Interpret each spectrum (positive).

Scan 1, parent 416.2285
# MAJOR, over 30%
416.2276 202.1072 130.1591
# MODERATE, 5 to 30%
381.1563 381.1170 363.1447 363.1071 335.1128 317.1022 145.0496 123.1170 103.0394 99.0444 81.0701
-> Tentative formulas, best first: C20H34NO8+, score 0.29. By mass alone: 130.1591 C8H20N+, 123.1170 C9H15+, 103.0394 C4H7O3+, 81.0701 C6H9+. Elutes at 3.3 min.

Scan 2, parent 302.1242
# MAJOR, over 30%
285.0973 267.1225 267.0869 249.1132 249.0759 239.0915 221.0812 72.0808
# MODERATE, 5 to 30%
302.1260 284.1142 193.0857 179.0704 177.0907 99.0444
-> Ion formula probably C13H20NO7+. Elutes at 2.8 min.
Fragment ions: 302.1260 C13H20NO7+ precursor; 285.0973 C13H17O7+; 284.1142 C13H18NO6+; 267.0869 C13H15O6+; 249.0759 C13H13O5+; 239.0915 C12H15O5+; 221.0812 C12H13O4+; 193.0857 C11H13O3+; 179.0704 C10H11O3+; 177.0907 C11H13O2+; 99.0444 C5H7O2+

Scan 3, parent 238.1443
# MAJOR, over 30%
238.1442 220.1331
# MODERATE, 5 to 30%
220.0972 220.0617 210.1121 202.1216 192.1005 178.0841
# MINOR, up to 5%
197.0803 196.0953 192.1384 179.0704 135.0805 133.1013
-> Likely formula C13H19NO3 ([M+H]+, ion C13H20NO3+). Elutes at 3.3 min.

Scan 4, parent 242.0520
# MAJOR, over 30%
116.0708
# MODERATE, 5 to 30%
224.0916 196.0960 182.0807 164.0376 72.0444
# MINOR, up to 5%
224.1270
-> Ion formula probably C7H16NO4S2+. Elutes at 3.1 min.
Fragment ions: 164.0376 C5H10NO3S+; 116.0708 C5H10NO2+; 72.0444 C3H6NO+

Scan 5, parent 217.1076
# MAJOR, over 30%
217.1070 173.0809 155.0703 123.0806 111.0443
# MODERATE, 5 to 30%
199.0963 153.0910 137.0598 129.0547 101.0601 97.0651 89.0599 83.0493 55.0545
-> Tentative formulas, best first: C10H17O5+, score 0.83. Assuming C10H17O5+: fragments: 199.0963 C10H15O4+, 173.0809 C8H13O4+, 155.0703 C8H11O3+, 153.0910 C9H13O2+, 137.0598 C8H9O2+, 129.0547 C6H9O3+, 123.0806 C8H11O+, 111.0443 C6H7O2+, 101.0601 C5H9O2+, 97.0651 C6H9O+, 89.0599 C4H9O2+, 83.0493 C5H7O+, 55.0545 C4H7+. Losses from the precursor: H2O to 199.0963. Elutes at 3.3 min.

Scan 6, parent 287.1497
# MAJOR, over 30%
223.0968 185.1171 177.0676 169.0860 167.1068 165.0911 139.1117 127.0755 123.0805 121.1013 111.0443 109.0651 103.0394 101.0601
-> Likely formula C14H22O6 ([M+H]+, ion C14H23O6+). Elutes at 3.3 min.
Fragment ions: 223.0968 C12H15O4+; 185.1171 C10H17O3+; 169.0860 C9H13O3+; 167.1068 C10H15O2+; 165.0911 C10H13O2+; 139.1117 C9H15O+; 127.0755 C7H11O2+; 123.0805 C8H11O+; 121.1013 C9H13+; 111.0443 C6H7O2+; 109.0651 C7H9O+; 103.0394 C4H7O3+; 101.0601 C5H9O2+

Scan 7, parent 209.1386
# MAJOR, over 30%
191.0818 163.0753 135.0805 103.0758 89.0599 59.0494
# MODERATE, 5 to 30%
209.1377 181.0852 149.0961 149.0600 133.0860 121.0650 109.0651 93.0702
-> [M+H]+ of C9H20O5; a weak lead is COCCOCCOCCOCCO or something close to it. Elutes at 2.9 min.
Fragment ions: 209.1377 C9H21O5+ precursor; 133.0860 C6H13O3+; 121.0650 C8H9O+; 109.0651 C7H9O+; 103.0758 C5H11O2+; 93.0702 C7H9+; 89.0599 C4H9O2+; 59.0494 C3H7O+
Ranked candidates for C9H20O5 [M+H]+: COCCOCCOCCOCCO 0.13; other 0.87

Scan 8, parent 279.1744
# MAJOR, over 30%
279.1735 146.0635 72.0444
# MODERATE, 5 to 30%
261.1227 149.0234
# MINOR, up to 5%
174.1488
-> Tentative formulas, best first: C12H27N2O3S+, score 0.61. If right, neutral C12H26N2O3S, [M+H]+. Assuming C12H27N2O3S+: fragment formulas: 146.0635 C6H12NOS+, 72.0444 C3H6NO+. Elutes at 2.8 min.

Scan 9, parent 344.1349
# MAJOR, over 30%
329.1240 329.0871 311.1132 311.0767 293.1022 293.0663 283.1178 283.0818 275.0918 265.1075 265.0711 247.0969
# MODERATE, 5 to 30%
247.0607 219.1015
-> Likely formula C15H18O8 ([M+NH4]+, ion C15H22NO8+). This scan alone may not settle the call. Elutes at 2.9 min.
Fragment ions: 283.1178 C14H19O6+; 283.0818 C13H15O7+; 265.1075 C14H17O5+; 265.0711 C13H13O6+; 247.0969 C14H15O4+; 247.0607 C13H11O5+; 219.1015 C13H15O3+

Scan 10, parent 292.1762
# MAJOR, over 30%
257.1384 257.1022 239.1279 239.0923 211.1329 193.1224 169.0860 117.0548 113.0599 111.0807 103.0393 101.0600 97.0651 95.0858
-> Ion formula probably C13H26NO6+. Elutes at 3.2 min.
Fragment ions: 257.1384 C13H21O5+; 239.1279 C13H19O4+; 211.1329 C12H19O3+; 193.1224 C12H17O2+; 117.0548 C5H9O3+; 113.0599 C6H9O2+; 111.0807 C7H11O+; 103.0393 C4H7O3+; 101.0600 C5H9O2+; 97.0651 C6H9O+; 95.0858 C7H11+

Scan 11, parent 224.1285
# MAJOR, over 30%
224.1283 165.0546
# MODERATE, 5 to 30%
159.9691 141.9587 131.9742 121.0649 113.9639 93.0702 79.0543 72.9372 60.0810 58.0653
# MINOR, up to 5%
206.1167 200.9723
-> The ion is C12H18NO3+. This scan alone may not settle the call. Elutes at 3.6 min.

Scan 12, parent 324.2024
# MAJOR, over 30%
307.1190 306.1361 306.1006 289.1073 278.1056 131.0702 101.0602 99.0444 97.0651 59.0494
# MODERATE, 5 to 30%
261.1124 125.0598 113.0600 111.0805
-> Likely formula C14H26O7 ([M+NH4]+, ion C14H30NO7+). This scan alone may not settle the call. Elutes at 3.5 min.
Fragment ions: 131.0702 C6H11O3+; 125.0598 C7H9O2+; 113.0600 C6H9O2+; 111.0805 C7H11O+; 101.0602 C5H9O2+; 99.0444 C5H7O2+; 97.0651 C6H9O+; 59.0494 C3H7O+

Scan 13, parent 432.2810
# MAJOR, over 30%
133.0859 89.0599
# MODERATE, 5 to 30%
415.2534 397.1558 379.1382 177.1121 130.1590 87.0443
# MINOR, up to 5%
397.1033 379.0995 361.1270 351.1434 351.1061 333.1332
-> [M+NH4]+ of C18H38O10, probably Nonaethylene glycol, OCCOCCOCCOCCOCCOCCOCCOCCOCCO. Likely class: Organooxygen compounds. Elutes at 3.4 min.
Fragment ions: 415.2534 C18H39O10+; 177.1121 C8H17O4+ from *CCOCCOCCOCCO; 133.0859 C6H13O3+ from *CCOCCOCCO; 89.0599 C4H9O2+ from *CCOCCO; 87.0443 C4H7O2+
Ranked candidates for C18H38O10 [M+NH4]+: Nonaethylene glycol, OCCOCCOCCOCCOCCOCCOCCOCCOCCO 0.85; other 0.15

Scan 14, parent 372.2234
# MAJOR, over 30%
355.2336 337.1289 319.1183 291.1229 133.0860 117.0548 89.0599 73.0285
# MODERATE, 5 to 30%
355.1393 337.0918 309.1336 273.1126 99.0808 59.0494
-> [M+NH4]+ of C15H30O9; a weak lead is COC(=O)COCCOCCOCCOCCOCCOCCO or something close to it. Elutes at 3.5 min.
Fragment ions: 133.0860 C6H13O3+; 117.0548 C5H9O3+; 99.0808 C6H11O+; 89.0599 C4H9O2+; 73.0285 C3H5O2+; 59.0494 C3H7O+
Ranked candidates for C15H30O9 [M+NH4]+: COC(=O)COCCOCCOCCOCCOCCOCCO 0.16; O=C(O)CCOCCOCCOCCOCCOCCOCCO 0.04; other 0.80

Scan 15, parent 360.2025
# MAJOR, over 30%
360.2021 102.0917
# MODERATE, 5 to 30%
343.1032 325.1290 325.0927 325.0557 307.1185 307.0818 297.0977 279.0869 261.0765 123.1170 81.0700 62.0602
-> Likely formula C17H29NO7 ([M+H]+, ion C17H30NO7+). Elutes at 2.7 min.
Fragment ions: 360.2021 C17H30NO7+ precursor; 123.1170 C9H15+; 102.0917 C5H12NO+; 81.0700 C6H9+; 62.0602 C2H8NO+

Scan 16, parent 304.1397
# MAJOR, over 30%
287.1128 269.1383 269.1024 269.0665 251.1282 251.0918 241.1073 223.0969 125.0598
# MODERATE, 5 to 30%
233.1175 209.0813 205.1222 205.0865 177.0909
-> Likely formula C13H18O7 ([M+NH4]+, ion C13H22NO7+). Elutes at 3.0 min.
Fragment ions: 287.1128 C13H19O7+; 269.1024 C13H17O6+; 251.0918 C13H15O5+; 241.1073 C12H17O5+; 223.0969 C12H15O4+; 209.0813 C11H13O4+; 205.0865 C12H13O3+; 177.0909 C11H13O2+; 125.0598 C7H9O2+

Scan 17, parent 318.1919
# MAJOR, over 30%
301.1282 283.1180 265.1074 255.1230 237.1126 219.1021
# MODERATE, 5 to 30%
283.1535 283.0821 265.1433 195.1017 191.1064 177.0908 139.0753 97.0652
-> Ion formula probably C15H28NO6+. Elutes at 3.5 min.
Fragment ions: 283.1535 C15H23O5+; 265.1433 C15H21O4+; 255.1230 C13H19O5+; 237.1126 C13H17O4+; 219.1021 C13H15O3+; 191.1064 C12H15O2+; 139.0753 C8H11O2+; 97.0652 C6H9O+

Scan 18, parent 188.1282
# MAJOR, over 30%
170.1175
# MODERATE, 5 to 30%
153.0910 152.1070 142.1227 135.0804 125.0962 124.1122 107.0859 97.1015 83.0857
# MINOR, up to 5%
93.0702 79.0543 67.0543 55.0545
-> Tentatively 9-amino-9-oxononanoic acid, NC(=O)CCCCCCCC(=O)O (C9H17NO3, [M+H]+). Elutes at 3.5 min.
Fragment ions: 170.1175 C9H16NO2+; 153.0910 C9H13O2+; 152.1070 C9H14NO+; 142.1227 C8H16NO+; 135.0804 C9H11O+; 125.0962 C8H13O+; 124.1122 C8H14N+; 107.0859 C8H11+; 97.1015 C7H13+; 83.0857 C6H11+; 67.0543 C5H7+; 55.0545 C4H7+
Ranked candidates for C9H17NO3 [M+H]+: 9-amino-9-oxononanoic acid, NC(=O)CCCCCCCC(=O)O 0.53; 8-amino-7-oxononanoic acid, CC(N)C(=O)CCCCCC(=O)O 0.07; 8-amino-2-methyl-8-oxooctanoic acid, CC(CCCCCC(N)=O)C(=O)O 0.05; other 0.35

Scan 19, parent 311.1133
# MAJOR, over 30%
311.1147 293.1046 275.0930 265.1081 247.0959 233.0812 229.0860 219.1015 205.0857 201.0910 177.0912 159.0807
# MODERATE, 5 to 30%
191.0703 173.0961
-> Likely formula C15H18O7 ([M+H]+, ion C15H19O7+). Elutes at 3.1 min.
Fragment ions: 311.1147 C15H19O7+ precursor; 275.0930 C15H15O5+; 265.1081 C14H17O5+; 247.0959 C14H15O4+; 233.0812 C13H13O4+; 229.0860 C14H13O3+; 219.1015 C13H15O3+; 205.0857 C12H13O3+; 201.0910 C13H13O2+; 191.0703 C11H11O3+; 177.0912 C11H13O2+; 173.0961 C12H13O+; 159.0807 C11H11O+

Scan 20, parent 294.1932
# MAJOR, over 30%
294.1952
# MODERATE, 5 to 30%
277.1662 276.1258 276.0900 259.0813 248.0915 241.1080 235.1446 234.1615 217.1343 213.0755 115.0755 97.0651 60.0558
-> Losses from the precursor: NH3 to 277.1662. Elutes at 2.9 min.

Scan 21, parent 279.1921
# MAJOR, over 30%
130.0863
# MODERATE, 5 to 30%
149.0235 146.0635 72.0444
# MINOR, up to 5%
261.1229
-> Ion formula probably C12H27N2O5+. Another ion of the same compound would help confirm this. Elutes at 2.7 min.
Fragment ions: 130.0863 C6H12NO2+; 72.0444 C3H6NO+

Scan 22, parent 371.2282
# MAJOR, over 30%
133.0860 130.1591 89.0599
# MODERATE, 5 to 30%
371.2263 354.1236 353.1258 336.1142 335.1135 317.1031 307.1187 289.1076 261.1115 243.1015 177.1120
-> Likely Octaethylene glycol, OCCOCCOCCOCCOCCOCCOCCOCCO or a close isomer (C16H34O9, [M+H]+). Elutes at 3.2 min.
Fragment ions: 371.2263 C16H35O9+ precursor; 177.1120 C8H17O4+; 133.0860 C6H13O3+; 89.0599 C4H9O2+
Ranked candidates for C16H34O9 [M+H]+: Octaethylene glycol, OCCOCCOCCOCCOCCOCCOCCOCCO 0.35; other 0.65

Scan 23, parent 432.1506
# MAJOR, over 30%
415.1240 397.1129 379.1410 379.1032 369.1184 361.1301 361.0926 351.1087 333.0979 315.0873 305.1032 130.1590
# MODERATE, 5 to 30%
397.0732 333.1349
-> Ion formula probably C19H22N5O7+. Elutes at 2.9 min.
Fragment ions: 415.1240 C19H19N4O7+; 397.1129 C19H17N4O6+; 379.1032 C19H15N4O5+; 369.1184 C18H17N4O5+; 361.0926 C19H13N4O4+; 351.1087 C18H15N4O4+

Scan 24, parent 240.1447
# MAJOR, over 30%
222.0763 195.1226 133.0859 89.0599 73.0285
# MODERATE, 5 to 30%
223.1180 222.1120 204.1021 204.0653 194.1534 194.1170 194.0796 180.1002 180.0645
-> [M+NH4]+ of C9H18O6, probably 2-[2-[2-(2-hydroxyethoxy)ethoxy]ethoxy]ethyl formate, O=COCCOCCOCCOCCO. Elutes at 2.9 min.
Fragment ions: 223.1180 C9H19O6+; 195.1226 C8H19O5+; 133.0859 C6H13O3+ from *CCOCCOCCO; 89.0599 C4H9O2+ from *CCOCCO; 73.0285 C3H5O2+
Ranked candidates for C9H18O6 [M+NH4]+: 2-[2-[2-(2-hydroxyethoxy)ethoxy]ethoxy]ethyl formate, O=COCCOCCOCCOCCO 0.70; other 0.30

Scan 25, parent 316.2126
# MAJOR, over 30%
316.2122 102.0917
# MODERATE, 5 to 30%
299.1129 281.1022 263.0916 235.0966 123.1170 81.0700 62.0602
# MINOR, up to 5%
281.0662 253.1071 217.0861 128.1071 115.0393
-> Likely formula C16H29NO5 ([M+H]+, ion C16H30NO5+). Elutes at 3.0 min.
Fragment ions: 316.2122 C16H30NO5+ precursor; 128.1071 C7H14NO+; 123.1170 C9H15+; 102.0917 C5H12NO+; 81.0700 C6H9+; 62.0602 C2H8NO+

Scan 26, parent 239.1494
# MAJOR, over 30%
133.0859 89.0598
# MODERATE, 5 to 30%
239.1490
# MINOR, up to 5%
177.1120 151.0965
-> [M+H]+ of C10H22O6, probably pentaethylene glycol, OCCOCCOCCOCCOCCO. Likely class: Organooxygen compounds. Elutes at 2.6 min.
Fragment ions: 239.1490 C10H23O6+ precursor; 177.1120 C8H17O4+ from *CCOCCOCCOCCO; 133.0859 C6H13O3+ from *CCOCCOCCO; 89.0598 C4H9O2+ from *CCOCCO
Ranked candidates for C10H22O6 [M+H]+: pentaethylene glycol, OCCOCCOCCOCCOCCO 0.90; other 0.10

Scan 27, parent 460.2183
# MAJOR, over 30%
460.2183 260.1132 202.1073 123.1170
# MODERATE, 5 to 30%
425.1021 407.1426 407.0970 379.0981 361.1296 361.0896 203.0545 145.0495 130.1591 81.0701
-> Tentative formulas, best first: C21H34NO10+, score 0.22. By mass alone: 130.1591 C8H20N+, 123.1170 C9H15+, 81.0701 C6H9+. Elutes at 3.0 min.

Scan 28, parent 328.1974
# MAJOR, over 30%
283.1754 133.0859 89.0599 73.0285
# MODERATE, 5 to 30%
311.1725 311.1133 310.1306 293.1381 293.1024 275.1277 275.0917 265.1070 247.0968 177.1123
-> Tentatively O=COCCOCCOCCOCCOCCOCCO (C13H26O8, [M+NH4]+). Elutes at 3.3 min.
Fragment ions: 311.1725 C13H27O8+; 283.1754 C12H27O7+; 177.1123 C8H17O4+; 133.0859 C6H13O3+; 89.0599 C4H9O2+; 73.0285 C3H5O2+
Ranked candidates for C13H26O8 [M+NH4]+: O=COCCOCCOCCOCCOCCOCCO 0.68; other 0.32

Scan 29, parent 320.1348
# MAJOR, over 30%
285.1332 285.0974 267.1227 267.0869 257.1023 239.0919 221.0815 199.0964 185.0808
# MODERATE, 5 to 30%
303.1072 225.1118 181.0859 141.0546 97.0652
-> Likely formula C13H18O8 ([M+NH4]+, ion C13H22NO8+). Elutes at 3.0 min.
Fragment ions: 303.1072 C13H19O8+; 285.0974 C13H17O7+; 267.0869 C13H15O6+; 257.1023 C12H17O6+; 239.0919 C12H15O5+; 225.1118 C12H17O4+; 221.0815 C12H13O4+; 199.0964 C10H15O4+; 185.0808 C9H13O4+; 181.0859 C10H13O3+; 141.0546 C7H9O3+; 97.0652 C6H9O+

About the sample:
Source given for the study: Cyanobacteria
Acquired on: Q Exactive
Preparation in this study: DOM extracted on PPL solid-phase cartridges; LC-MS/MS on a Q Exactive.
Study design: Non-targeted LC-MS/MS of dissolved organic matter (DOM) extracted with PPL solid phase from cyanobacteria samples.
Material: dissolved organic matter PPL extract
Extract: PPL solid phase extraction
Title: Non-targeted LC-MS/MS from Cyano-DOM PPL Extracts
